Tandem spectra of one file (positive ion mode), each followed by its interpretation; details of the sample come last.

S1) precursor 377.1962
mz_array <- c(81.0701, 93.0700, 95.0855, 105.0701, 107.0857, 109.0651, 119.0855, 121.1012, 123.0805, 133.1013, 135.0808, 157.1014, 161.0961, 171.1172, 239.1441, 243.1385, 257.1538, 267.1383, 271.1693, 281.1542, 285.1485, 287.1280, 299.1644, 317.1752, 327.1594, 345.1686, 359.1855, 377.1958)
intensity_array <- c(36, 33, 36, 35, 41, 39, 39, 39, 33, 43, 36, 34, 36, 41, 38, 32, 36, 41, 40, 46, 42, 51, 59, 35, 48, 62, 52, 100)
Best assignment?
The ion is C21H29O6+. Estimated probability 1.00. It comes off at 540 s.
Peak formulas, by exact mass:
m/z 81.0701 C6H9+
m/z 93.0700 C7H9+
m/z 95.0855 C7H11+
m/z 105.0701 C8H9+
m/z 107.0857 C8H11+
m/z 109.0651 C7H9O+
m/z 119.0855 C9H11+
m/z 121.1012 C9H13+
m/z 123.0805 C8H11O+
m/z 133.1013 C10H13+
m/z 135.0808 C9H11O+
m/z 157.1014 C12H13+
m/z 161.0961 C11H13O+
m/z 171.1172 C13H15+
m/z 239.1441 C17H19O+
m/z 243.1385 C16H19O2+
m/z 257.1538 C17H21O2+
m/z 267.1383 C18H19O2+
m/z 271.1693 C18H23O2+
m/z 281.1542 C19H21O2+
m/z 285.1485 C18H21O3+
m/z 287.1280 C17H19O4+
m/z 299.1644 C19H23O3+
m/z 317.1752 C19H25O4+
m/z 327.1594 C20H23O4+
m/z 359.1855 C21H27O5+
m/z 377.1958 C21H29O6+ (precursor)

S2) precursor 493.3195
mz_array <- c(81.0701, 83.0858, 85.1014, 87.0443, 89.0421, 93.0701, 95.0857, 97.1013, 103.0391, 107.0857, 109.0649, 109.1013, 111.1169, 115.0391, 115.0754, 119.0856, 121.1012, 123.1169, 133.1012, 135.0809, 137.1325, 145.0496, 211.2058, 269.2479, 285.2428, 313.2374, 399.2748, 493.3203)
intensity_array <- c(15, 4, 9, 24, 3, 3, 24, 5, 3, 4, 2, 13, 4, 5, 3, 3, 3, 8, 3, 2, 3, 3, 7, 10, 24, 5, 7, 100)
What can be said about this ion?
Candidate ion formulas, none certain: C25H49O7S+ (100% of fragment height). The first would be C25H48O7S as [M+H]+. If C25H49O7S+: main product ions: 399.2748 C22H39O6+, 313.2374 C18H33O4+, 285.2428 C17H33O3+, 269.2479 C17H33O2+, 211.2058 C14H27O+, 145.0496 C6H9O4+, 137.1325 C10H17+, 135.0809 C9H11O+, 133.1012 C10H13+, 123.1169 C9H15+, 121.1012 C9H13+, 119.0856 C9H11+, 115.0754 C6H11O2+, 115.0391 C5H7O3+, 111.1169 C8H15+, 109.1013 C8H13+, 109.0649 C7H9O+, 107.0857 C8H11+, 103.0391 C4H7O3+, 97.1013 C7H13+, 95.0857 C7H11+, 93.0701 C7H9+, 89.0421 C4H9S+, 87.0443 C4H7O2+, 85.1014 C6H13+, 83.0858 C6H11+, 81.0701 C6H9+. It comes off at 584 s.

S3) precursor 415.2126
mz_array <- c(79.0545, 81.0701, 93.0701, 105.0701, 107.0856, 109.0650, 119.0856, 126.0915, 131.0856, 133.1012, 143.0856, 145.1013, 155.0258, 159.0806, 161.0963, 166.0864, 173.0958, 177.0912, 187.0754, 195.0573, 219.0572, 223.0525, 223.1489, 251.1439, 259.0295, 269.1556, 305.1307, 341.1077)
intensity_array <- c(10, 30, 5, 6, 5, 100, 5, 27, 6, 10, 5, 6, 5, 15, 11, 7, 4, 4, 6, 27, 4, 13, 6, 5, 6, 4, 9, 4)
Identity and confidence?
Candidate ion formulas, none certain: C22H33ClN2NaO2+ (97% of fragment height). By mass alone: 166.0864 C9H12NO2+, 145.1013 C11H13+, 143.0856 C11H11+, 133.1012 C10H13+, 131.0856 C10H11+, 126.0915 C7H12NO+, 109.0650 C7H9O+, 105.0701 C8H9+, 81.0701 C6H9+, 79.0545 C6H7+. It comes off at 525 s.

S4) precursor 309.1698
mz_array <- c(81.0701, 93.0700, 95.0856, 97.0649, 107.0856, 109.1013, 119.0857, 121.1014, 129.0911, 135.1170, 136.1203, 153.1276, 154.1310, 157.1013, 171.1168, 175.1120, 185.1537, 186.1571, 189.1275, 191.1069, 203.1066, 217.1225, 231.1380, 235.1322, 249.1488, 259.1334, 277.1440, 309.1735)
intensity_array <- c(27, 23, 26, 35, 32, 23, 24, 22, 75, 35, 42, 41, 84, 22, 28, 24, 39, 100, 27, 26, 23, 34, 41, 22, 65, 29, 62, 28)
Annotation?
The ion is C17H25O5+. Estimated probability 0.97. It comes off at 534 s.
Peak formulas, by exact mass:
m/z 81.0701 C6H9+
m/z 93.0700 C7H9+
m/z 95.0856 C7H11+
m/z 97.0649 C6H9O+
m/z 107.0856 C8H11+
m/z 109.1013 C8H13+
m/z 119.0857 C9H11+
m/z 121.1014 C9H13+
m/z 129.0911 C7H13O2+
m/z 135.1170 C10H15+
m/z 153.1276 C10H17O+
m/z 157.1013 C12H13+
m/z 171.1168 C13H15+
m/z 175.1120 C12H15O+
m/z 185.1537 C11H21O2+
m/z 189.1275 C13H17O+
m/z 191.1069 C12H15O2+
m/z 203.1066 C13H15O2+
m/z 217.1225 C14H17O2+
m/z 231.1380 C15H19O2+
m/z 235.1322 C14H19O3+
m/z 249.1488 C15H21O3+
m/z 259.1334 C16H19O3+
m/z 277.1440 C16H21O4+
m/z 309.1735 C17H25O5+ (precursor)

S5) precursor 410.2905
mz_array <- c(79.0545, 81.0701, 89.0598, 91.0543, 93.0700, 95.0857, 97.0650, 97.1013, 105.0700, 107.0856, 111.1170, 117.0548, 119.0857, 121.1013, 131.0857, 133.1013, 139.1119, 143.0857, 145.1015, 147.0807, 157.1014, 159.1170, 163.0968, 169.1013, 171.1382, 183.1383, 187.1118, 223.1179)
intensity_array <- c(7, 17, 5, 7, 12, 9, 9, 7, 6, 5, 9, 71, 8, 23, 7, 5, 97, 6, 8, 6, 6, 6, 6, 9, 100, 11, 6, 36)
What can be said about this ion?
Ion formula probably C23H40NO5+. Estimated probability 0.85. It comes off at 569 s.
Peak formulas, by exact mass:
m/z 79.0545 C6H7+
m/z 81.0701 C6H9+
m/z 91.0543 C7H7+
m/z 93.0700 C7H9+
m/z 95.0857 C7H11+
m/z 97.0650 C6H9O+
m/z 97.1013 C7H13+
m/z 105.0700 C8H9+
m/z 107.0856 C8H11+
m/z 111.1170 C8H15+
m/z 117.0548 C5H9O3+
m/z 119.0857 C9H11+
m/z 121.1013 C9H13+
m/z 131.0857 C10H11+
m/z 133.1013 C10H13+
m/z 139.1119 C9H15O+
m/z 143.0857 C11H11+
m/z 145.1015 C11H13+
m/z 147.0807 C10H11O+
m/z 157.1014 C12H13+
m/z 159.1170 C12H15+
m/z 163.0968 C7H15O4+
m/z 169.1013 C13H13+
m/z 171.1382 C10H19O2+
m/z 183.1383 C11H19O2+
m/z 187.1118 C13H15O+

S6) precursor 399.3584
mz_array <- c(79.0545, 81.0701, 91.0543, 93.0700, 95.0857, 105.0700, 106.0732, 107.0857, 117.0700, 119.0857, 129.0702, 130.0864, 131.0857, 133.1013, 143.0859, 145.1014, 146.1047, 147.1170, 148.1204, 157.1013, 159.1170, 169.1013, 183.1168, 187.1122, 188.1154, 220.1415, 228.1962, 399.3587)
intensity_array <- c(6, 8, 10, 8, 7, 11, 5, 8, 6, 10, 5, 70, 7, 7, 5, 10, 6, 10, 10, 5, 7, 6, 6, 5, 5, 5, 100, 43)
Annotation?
Likely formula C23H46N2O3 ([M+H]+, ion C23H47N2O3+). Estimated probability 0.87. It comes off at 578 s.
Peak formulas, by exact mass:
m/z 79.0545 C6H7+
m/z 81.0701 C6H9+
m/z 91.0543 C7H7+
m/z 93.0700 C7H9+
m/z 95.0857 C7H11+
m/z 105.0700 C8H9+
m/z 107.0857 C8H11+
m/z 117.0700 C9H9+
m/z 119.0857 C9H11+
m/z 129.0702 C10H9+
m/z 130.0864 C6H12NO2+
m/z 131.0857 C10H11+
m/z 133.1013 C10H13+
m/z 143.0859 C11H11+
m/z 145.1014 C11H13+
m/z 147.1170 C11H15+
m/z 157.1013 C12H13+
m/z 159.1170 C12H15+
m/z 169.1013 C13H13+
m/z 183.1168 C14H15+
m/z 187.1122 C13H15O+
m/z 228.1962 C13H26NO2+
m/z 399.3587 C23H47N2O3+ (precursor)

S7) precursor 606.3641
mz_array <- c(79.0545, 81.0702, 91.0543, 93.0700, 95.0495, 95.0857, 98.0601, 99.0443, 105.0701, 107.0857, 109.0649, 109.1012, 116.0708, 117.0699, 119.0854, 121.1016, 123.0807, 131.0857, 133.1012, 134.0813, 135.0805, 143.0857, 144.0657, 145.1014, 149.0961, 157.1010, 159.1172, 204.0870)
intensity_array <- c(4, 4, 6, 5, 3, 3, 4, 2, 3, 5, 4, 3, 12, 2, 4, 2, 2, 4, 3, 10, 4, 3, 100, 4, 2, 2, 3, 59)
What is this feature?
Candidate ion formulas, none certain: C33H52NO9+ (100% of fragment height). If C33H52NO9+: main product ions: 204.0870 C8H14NO5+, 145.1014 C11H13+, 107.0857 C8H11+, 93.0700 C7H9+, 91.0543 C7H7+, 81.0702 C6H9+. It comes off at 585 s.

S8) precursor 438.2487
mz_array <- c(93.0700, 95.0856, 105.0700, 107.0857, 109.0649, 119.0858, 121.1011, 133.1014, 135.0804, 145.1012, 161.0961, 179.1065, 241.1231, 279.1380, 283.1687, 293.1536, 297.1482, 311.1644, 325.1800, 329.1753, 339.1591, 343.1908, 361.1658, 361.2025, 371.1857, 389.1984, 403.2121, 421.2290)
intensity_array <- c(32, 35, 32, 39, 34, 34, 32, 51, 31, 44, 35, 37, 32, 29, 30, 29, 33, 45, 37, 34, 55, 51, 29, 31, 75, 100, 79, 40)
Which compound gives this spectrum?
Likely formula C23H32O7 ([M+NH4]+, ion C23H36NO7+). Estimated probability 0.97. It comes off at 543 s.
Peak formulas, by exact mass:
m/z 93.0700 C7H9+
m/z 95.0856 C7H11+
m/z 105.0700 C8H9+
m/z 107.0857 C8H11+
m/z 109.0649 C7H9O+
m/z 119.0858 C9H11+
m/z 121.1011 C9H13+
m/z 133.1014 C10H13+
m/z 135.0804 C9H11O+
m/z 145.1012 C11H13+
m/z 161.0961 C11H13O+
m/z 179.1065 C11H15O2+
m/z 293.1536 C20H21O2+
m/z 311.1644 C20H23O3+
m/z 325.1800 C21H25O3+
m/z 329.1753 C20H25O4+
m/z 339.1591 C21H23O4+
m/z 343.1908 C21H27O4+
m/z 361.1658 C20H25O6+
m/z 371.1857 C22H27O5+
m/z 403.2121 C23H31O6+

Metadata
Source given for the study: Ocean Environmental Samples
Instrument: Q Exactive
Method: Q Exactive
Data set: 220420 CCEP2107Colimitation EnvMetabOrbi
Tags: Ocean
